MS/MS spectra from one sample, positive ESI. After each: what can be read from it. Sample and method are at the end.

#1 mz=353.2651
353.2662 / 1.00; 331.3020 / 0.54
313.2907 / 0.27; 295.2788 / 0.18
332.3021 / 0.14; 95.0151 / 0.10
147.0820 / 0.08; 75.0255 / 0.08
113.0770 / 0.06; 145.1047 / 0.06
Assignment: Tentative composition C19H38NaO4+. Another ion of the same compound would help confirm this. Much of the strong signal is not assigned to this ion. Retention time: 312 s.

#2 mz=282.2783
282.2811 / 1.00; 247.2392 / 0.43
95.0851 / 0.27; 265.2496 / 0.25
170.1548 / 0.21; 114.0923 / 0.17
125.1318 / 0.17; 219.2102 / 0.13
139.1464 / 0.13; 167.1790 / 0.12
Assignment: C18H36NO+; most likely C18H35NO as [M+H]+. No structure assigned. Confidence 0.93. Retention time: 314 s.
Peak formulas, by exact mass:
282.2811: precursor
265.2496: C18H33O+ (NH3 lost)
247.2392: C18H31+ (H2O + NH3 lost)
219.2102: C16H27+ (C2H9NO lost)
170.1548: C10H20NO+
167.1790: C12H23+
139.1464: C10H19+
125.1318: C9H17+
114.0923: C6H12NO+
95.0851: C7H11+

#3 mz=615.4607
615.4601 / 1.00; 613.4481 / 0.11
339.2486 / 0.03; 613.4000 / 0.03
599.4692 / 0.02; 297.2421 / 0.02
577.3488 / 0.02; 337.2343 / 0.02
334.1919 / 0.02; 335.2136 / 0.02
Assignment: Tentative composition C38H63O6+. This scan alone may not settle the call. Retention time: 334 s.

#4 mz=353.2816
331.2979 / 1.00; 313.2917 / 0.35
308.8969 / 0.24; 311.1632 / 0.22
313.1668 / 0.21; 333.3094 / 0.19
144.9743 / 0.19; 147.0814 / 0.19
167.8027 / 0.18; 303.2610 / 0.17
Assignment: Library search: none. No formula scored well. Retention time: 328 s.

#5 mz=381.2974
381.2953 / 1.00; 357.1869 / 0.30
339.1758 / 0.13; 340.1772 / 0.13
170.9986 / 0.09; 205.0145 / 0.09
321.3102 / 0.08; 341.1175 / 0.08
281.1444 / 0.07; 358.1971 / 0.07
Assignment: Ion formula C21H42NaO4+; adduct and structure open. Another ion of the same compound would help confirm this. Retention time: 331 s.

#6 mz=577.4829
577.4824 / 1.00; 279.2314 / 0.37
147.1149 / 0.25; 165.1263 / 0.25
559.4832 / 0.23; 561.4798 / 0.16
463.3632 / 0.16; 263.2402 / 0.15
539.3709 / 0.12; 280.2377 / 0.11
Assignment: Tentative composition C36H65O5+. This scan alone may not settle the call. Retention time: 330 s.

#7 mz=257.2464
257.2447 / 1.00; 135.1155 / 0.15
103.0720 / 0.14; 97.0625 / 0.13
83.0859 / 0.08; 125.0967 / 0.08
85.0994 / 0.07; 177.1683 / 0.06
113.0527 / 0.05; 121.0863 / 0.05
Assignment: C16H33O2+; most likely C16H32O2 as [M+H]+. No structure assigned. Retention time: 326 s.

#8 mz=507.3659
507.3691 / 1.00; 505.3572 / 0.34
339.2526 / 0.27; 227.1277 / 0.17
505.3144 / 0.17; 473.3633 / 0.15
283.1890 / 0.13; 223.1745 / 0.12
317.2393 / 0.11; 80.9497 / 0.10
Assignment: Tentative composition C30H51O6+. This scan alone may not settle the call. Retention time: 304 s.

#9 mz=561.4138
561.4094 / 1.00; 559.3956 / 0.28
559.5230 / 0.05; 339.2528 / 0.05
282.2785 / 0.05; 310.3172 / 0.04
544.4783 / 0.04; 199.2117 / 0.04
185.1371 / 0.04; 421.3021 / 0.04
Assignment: Tentative composition C32H58NaO6+. This scan alone may not settle the call. Retention time: 322 s.

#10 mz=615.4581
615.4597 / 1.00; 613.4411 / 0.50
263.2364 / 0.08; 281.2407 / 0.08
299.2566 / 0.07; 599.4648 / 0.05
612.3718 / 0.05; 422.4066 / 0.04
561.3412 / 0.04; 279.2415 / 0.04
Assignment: Tentative composition C36H64NaO6+. This scan alone may not settle the call. Retention time: 331 s.

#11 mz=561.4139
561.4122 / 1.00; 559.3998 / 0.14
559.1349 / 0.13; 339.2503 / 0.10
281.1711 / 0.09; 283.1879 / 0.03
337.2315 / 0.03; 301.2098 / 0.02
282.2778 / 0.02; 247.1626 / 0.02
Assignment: Tentative composition C32H58NaO6+. This scan alone may not settle the call. Retention time: 326 s.

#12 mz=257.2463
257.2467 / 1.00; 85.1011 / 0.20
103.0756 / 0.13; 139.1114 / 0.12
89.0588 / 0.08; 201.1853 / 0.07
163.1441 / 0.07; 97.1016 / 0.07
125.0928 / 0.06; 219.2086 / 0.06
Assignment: C16H33O2+; most likely C16H32O2 as [M+H]+. No structure assigned. Class: Fatty Acyls. Confidence 0.74. Retention time: 327 s.
Chance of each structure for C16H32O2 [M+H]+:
Methyl pentadecanoate, CCCCCCCCCCCCCCC(=O)OC, p=25%
Tetradecyl acetate, CCCCCCCCCCCCCCOC(C)=O, p=5%
Palmitic acid, CCCCCCCCCCCCCCCC(=O)O, p=4%
not listed, p=66%
Peak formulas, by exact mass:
257.2467: precursor
201.1853: C12H25O2+ (C4H8 lost)
139.1114: C9H15O+
103.0756: C5H11O2+
97.1016: C7H13+
85.1011: C6H13+

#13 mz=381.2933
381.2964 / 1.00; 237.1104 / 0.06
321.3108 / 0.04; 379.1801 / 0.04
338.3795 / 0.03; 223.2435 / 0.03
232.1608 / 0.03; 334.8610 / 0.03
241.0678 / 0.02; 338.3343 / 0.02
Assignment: Ion formula C21H42NaO4+; adduct and structure open. Another ion of the same compound would help confirm this. Retention time: 333 s.

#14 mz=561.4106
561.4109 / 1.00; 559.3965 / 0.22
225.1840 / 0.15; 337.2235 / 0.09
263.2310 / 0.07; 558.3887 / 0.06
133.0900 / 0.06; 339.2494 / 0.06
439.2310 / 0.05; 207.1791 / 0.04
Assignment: Tentative composition C32H58NaO6+. This scan alone may not settle the call. Retention time: 320 s.

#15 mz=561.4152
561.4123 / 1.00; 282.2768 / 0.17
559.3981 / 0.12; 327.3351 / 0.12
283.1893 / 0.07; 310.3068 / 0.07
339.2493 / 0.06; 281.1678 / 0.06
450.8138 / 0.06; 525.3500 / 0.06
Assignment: Tentative composition C32H58NaO6+. This scan alone may not settle the call. Retention time: 323 s.

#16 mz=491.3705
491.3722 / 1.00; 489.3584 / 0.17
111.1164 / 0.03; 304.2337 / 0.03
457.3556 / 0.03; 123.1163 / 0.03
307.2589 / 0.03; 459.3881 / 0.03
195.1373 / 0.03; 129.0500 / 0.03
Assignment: Tentative composition C30H51O5+. This scan alone may not settle the call. Retention time: 324 s.

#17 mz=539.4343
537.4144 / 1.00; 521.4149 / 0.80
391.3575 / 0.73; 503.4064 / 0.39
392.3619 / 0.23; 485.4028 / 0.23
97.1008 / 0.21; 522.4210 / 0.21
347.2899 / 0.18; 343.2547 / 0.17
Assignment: Tentative composition C32H59O6+. This scan alone may not settle the call. Confidence 0.77. Retention time: 323 s.
Peak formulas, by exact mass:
521.4149: C32H57O5+ (H2O lost)
503.4064: C32H55O4+ (2 H2O lost)
391.3575: C26H47O2+
347.2899: C23H39O2+
97.1008: C7H13+

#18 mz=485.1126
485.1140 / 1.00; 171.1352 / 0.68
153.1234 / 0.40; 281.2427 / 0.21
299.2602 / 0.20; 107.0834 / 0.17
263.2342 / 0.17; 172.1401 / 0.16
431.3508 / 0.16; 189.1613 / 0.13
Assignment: Tentative composition C23H21F3N2NaO3S+. Another ion of the same compound would help confirm this. Much of the strong signal is not assigned to this ion. Retention time: 307 s.

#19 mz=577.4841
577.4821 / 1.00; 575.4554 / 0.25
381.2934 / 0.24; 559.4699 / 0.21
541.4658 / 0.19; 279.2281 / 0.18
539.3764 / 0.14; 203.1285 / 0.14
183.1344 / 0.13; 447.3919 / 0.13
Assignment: Tentative composition C36H65O5+. This scan alone may not settle the call. Retention time: 333 s.

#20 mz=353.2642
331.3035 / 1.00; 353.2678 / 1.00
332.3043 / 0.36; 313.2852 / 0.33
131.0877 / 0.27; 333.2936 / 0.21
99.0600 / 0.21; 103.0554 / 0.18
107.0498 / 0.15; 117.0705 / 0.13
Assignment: Ion formula C19H38NaO4+; adduct and structure open. Another ion of the same compound would help confirm this. Much of the strong signal is not assigned to this ion. Retention time: 314 s.

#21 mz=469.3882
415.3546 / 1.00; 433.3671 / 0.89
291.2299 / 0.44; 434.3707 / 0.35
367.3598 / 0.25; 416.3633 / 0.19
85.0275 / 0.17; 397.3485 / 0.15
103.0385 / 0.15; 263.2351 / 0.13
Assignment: Tentative composition C28H53O5+. Confidence 0.74. Retention time: 325 s.
Peak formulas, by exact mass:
433.3671: C28H49O3+ (2 H2O lost)
415.3546: C28H47O2+ (3 H2O lost)
397.3485: C28H45O+ (H8O4 lost)
263.2351: C18H31O+
103.0385: C4H7O3+
85.0275: C4H5O2+

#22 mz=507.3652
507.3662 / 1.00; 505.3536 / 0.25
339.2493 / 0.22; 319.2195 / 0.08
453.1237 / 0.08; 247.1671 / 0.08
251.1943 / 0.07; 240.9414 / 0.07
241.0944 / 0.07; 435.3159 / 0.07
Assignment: Tentative composition C30H51O6+. This scan alone may not settle the call. Retention time: 303 s.

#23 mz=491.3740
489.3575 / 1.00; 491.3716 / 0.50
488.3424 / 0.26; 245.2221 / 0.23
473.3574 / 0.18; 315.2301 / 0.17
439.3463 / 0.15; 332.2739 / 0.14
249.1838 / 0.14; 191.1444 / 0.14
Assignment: Tentative composition C30H51O5+. Retention time: 312 s.

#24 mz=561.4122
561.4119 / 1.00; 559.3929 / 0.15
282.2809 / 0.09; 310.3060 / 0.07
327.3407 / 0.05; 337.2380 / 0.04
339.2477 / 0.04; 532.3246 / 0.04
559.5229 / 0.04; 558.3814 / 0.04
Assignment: Tentative composition C32H58NaO6+. This scan alone may not settle the call. Retention time: 321 s.

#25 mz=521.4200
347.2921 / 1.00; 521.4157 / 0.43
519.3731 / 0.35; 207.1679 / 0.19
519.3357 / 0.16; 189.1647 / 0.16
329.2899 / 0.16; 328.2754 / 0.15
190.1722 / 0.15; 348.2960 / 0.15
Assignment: Tentative composition C32H57O5+. This scan alone may not settle the call. Retention time: 302 s.

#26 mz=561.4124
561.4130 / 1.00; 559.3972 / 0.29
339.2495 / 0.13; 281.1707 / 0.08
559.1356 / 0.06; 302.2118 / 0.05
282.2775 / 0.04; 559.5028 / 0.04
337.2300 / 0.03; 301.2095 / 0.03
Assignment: Tentative composition C32H58NaO6+. This scan alone may not settle the call. Retention time: 327 s.

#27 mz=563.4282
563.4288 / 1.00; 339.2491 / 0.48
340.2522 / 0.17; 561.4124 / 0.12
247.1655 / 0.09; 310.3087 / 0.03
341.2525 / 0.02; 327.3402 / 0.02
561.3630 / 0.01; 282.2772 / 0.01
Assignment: C32H60NaO6+; most likely C32H60O6 as [M+Na]+. No structure assigned. This scan alone may not settle the call. Confidence 0.71. Retention time: 328 s.

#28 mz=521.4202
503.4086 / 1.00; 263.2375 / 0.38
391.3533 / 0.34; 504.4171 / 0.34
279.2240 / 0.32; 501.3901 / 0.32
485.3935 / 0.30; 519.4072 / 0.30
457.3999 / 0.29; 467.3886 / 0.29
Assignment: Tentative composition C32H57O5+. This scan alone may not settle the call. Confidence 0.77. Retention time: 322 s.
Peak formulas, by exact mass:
503.4086: C32H55O4+ (H2O lost)
485.3935: C32H53O3+ (2 H2O lost)
467.3886: C32H51O2+ (3 H2O lost)
457.3999: C31H53O2+ (CH2O2 + H2O lost)
391.3533: C26H47O2+
263.2375: C18H31O+

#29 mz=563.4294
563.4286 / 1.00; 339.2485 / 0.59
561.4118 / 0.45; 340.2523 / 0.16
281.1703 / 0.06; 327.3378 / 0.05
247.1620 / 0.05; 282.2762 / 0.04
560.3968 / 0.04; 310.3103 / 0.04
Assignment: Tentative composition C32H60NaO6+. This scan alone may not settle the call. Retention time: 328 s.

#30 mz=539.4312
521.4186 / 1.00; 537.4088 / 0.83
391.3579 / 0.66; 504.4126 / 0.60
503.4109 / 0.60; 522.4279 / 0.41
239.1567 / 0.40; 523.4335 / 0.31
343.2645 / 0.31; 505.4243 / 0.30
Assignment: Tentative composition C32H59O6+. This scan alone may not settle the call. Retention time: 322 s.

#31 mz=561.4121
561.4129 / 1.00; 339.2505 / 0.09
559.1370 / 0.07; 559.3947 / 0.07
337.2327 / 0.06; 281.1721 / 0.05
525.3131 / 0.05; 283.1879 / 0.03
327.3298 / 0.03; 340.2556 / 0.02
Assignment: Tentative composition C32H58NaO6+. This scan alone may not settle the call. Retention time: 325 s.

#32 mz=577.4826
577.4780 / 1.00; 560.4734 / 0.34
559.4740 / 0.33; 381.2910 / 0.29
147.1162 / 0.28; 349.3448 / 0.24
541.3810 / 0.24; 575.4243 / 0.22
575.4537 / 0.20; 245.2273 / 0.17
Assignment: Tentative composition C36H65O5+. Retention time: 332 s.

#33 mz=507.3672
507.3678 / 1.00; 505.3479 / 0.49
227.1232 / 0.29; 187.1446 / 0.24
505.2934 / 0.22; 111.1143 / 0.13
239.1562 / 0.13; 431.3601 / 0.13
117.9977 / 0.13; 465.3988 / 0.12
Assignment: Tentative composition C30H51O6+. This scan alone may not settle the call. Much of the strong signal is not assigned to this ion. Retention time: 300 s.

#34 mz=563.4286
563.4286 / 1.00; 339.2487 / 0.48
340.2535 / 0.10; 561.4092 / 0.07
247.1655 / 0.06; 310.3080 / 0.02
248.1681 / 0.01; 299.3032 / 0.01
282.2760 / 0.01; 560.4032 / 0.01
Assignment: C32H60NaO6+; most likely C32H60O6 as [M+Na]+. No structure assigned. This scan alone may not settle the call. Confidence 0.71. Retention time: 330 s.

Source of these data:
Organism: Homo sapiens
MS platform: maXis
Data set: DrugMetabolism
MassIVE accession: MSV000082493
